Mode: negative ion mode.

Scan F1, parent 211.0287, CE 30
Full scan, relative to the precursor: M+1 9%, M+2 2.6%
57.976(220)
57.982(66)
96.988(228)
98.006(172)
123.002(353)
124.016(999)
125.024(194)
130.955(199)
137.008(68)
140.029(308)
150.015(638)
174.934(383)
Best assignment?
Ion C7H7N4O2S-, likely [M-H]- of C7H8N4O2S; structure open. A better scan would help confirm this. Estimated probability 0.81. Retention time: 4.9 min.
Annotated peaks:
- 57.976 CNS- loss of C6H7N3O2
- 96.988 C3HN2S- loss of C4H6N2O2
- 98.006 C4H4NS- loss of C3H3N3O2
- 123.002 C5H3N2S- loss of C2H4N2O2
- 124.016 C4H2N3O2- loss of C3H5NS
- 140.029 C5H6N3S- loss of C2HNO2
- 150.015 C6H4N3S- loss of CH3NO2

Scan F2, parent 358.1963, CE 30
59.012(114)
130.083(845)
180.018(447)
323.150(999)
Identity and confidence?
Ion formula C16H28N3O6-; adduct and structure open. A better scan would help confirm this. The spectrum may be mixed. Retention time: 4.9 min.

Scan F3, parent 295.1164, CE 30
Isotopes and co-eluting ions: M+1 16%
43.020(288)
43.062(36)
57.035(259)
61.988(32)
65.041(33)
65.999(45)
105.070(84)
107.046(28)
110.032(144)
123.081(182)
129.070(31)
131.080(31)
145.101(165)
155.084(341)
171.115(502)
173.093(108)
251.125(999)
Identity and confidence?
Tentative composition C15H19O6-. A better scan would help confirm this. Retention time: 5.0 min.

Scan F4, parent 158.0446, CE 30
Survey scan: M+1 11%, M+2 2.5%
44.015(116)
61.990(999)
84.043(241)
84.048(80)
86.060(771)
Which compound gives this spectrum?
Tentative composition C6H8NO4-. Estimated probability 0.57. Retention time: 5.0 min.
Annotated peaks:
- 44.015 CH2NO- loss of C5H6O3
- 86.060 C4H8NO- loss of C2O3

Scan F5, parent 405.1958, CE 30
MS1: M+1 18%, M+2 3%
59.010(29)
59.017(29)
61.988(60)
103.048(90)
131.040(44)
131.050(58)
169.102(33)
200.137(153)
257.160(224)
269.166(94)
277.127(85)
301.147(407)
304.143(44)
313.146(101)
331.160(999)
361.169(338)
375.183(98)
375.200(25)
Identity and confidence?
Formula candidates: C20H29N4O3S- 0.32. Retention time: 5.0 min.

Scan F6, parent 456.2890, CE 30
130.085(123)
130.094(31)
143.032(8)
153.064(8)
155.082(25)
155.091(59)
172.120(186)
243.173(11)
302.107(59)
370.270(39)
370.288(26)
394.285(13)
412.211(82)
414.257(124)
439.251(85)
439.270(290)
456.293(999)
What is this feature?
Ion C20H38N7O5-, likely [M-H]- of C20H39N7O5; structure open. Estimated probability 0.87. Retention time: 5.0 min.
Annotated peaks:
- 155.082 C7H11N2O2-
- 172.120 C6H14N5O-
- 439.270 C20H35N6O5- loss of NH3
- 456.293 precursor

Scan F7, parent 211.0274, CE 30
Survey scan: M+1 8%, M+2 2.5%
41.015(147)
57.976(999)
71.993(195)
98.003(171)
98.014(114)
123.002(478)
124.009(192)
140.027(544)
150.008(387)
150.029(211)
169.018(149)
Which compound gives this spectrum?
Ion C7H7N4O2S-, likely [M-H]- of C7H8N4O2S; structure open. Estimated probability 0.82. Retention time: 5.0 min.
Annotated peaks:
- 57.976 CNS- loss of C6H7N3O2
- 71.993 C2H2NS- loss of C5H5N3O2
- 123.002 C5H3N2S- loss of C2H4N2O2
- 140.027 C5H6N3S- loss of C2HNO2
- 169.018 C5H5N4OS- loss of C2H2O

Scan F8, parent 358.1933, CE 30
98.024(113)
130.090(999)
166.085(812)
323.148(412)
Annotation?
Ion formula C16H28N3O6-; adduct and structure open. A better scan would help confirm this. Retention time: 5.0 min.

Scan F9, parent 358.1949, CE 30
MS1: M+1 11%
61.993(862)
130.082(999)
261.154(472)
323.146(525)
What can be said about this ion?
Ion formula C16H28N3O6-; adduct and structure open. A better scan would help confirm this. Some main peaks are unassigned, so the spectrum may be mixed. Retention time: 5.0 min.

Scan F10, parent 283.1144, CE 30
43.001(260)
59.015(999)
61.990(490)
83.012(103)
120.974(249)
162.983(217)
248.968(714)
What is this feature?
Tentative composition C14H19O6-. A better scan would help confirm this. The spectrum may be mixed. Retention time: 5.0 min.

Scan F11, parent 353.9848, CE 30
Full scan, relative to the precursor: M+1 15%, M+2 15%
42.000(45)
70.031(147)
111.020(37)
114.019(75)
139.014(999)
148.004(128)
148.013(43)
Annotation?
Fragments with one fitting formula: 114.019 C4H4NO3-, 70.031 C3H4NO-. Retention time: 5.0 min.

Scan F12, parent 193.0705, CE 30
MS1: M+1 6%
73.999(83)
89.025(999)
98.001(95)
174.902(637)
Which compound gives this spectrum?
Ion C7H13O6-, likely [M-H]- of C7H14O6; structure open. Estimated probability 0.71. Retention time: 5.1 min.
Annotated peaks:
- 89.025 C3H5O3- loss of C4H8O3
Ranked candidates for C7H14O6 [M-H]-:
- 2-(hydroxymethyl)-6-methyloxane-2,3,4,5-tetrol, CC1OC(O)(CO)C(O)C(O)C1O (0.10)
- none of these (0.90)

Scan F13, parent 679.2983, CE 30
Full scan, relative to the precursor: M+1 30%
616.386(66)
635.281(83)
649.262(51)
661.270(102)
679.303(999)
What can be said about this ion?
Ion C40H43N2O8-, likely [M-H]- of C40H44N2O8; structure open. A better scan would help confirm this. Estimated probability 0.72. Retention time: 5.1 min.
Annotated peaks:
- 635.281 C38H39N2O7- loss of C2H4O
- 649.262 C38H37N2O8- loss of C2H6
- 679.303 precursor
Ranked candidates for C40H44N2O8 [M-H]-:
- O=C1CCC2(O)C3Cc4cc(-c5cc6c7c(c5O)OC5C(=O)CCC8(O)C(C6)N(CC6CC6)CCC758)c(O)c5c4C2(CCN3CC2CC2)C1O5 (0.36)
- none of these (0.64)

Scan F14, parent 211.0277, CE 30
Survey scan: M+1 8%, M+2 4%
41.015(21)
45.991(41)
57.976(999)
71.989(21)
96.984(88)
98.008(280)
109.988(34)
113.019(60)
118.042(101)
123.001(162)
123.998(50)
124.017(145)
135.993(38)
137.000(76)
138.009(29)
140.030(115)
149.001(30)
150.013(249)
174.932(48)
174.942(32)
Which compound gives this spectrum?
Ion C7H7N4O2S-, likely [M-H]- of C7H8N4O2S; structure open. Estimated probability 0.86. Retention time: 5.1 min.
Annotated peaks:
- 57.976 CNS- loss of C6H7N3O2
- 98.008 C4H4NS- loss of C3H3N3O2
- 113.019 C4H5N2S- loss of C3H2N2O2
- 118.042 C6H4N3- loss of CH3NO2S
- 123.001 C5H3N2S- loss of C2H4N2O2
- 123.998 C4H2N3S- loss of C3H5NO2
- 140.030 C5H6N3S- loss of C2HNO2
- 150.013 C6H4N3S- loss of CH3NO2

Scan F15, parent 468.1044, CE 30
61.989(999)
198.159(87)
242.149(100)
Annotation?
Formula candidates: C23H22N3O4S2- 0.12. Retention time: 5.1 min.

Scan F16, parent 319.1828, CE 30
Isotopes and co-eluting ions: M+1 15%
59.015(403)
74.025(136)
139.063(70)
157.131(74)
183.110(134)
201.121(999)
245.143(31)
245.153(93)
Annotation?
Fragments with one fitting formula: 74.025 C2H4NO2-, 59.015 C2H3O2-. Retention time: 5.1 min.

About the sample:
Acquired on: ABI Sciex 6600 TripleTOF
Preparation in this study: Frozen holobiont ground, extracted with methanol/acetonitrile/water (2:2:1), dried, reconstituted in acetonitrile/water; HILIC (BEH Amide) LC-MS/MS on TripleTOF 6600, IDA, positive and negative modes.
Method: HILIC, negative mode
Run type: pooled QC
This injection: chromatography: HILIC; ACQUITY UPLC BEH Amide (100 x 2.1mm,1.7um); material: Holobiont; sample source: holobiont
Title: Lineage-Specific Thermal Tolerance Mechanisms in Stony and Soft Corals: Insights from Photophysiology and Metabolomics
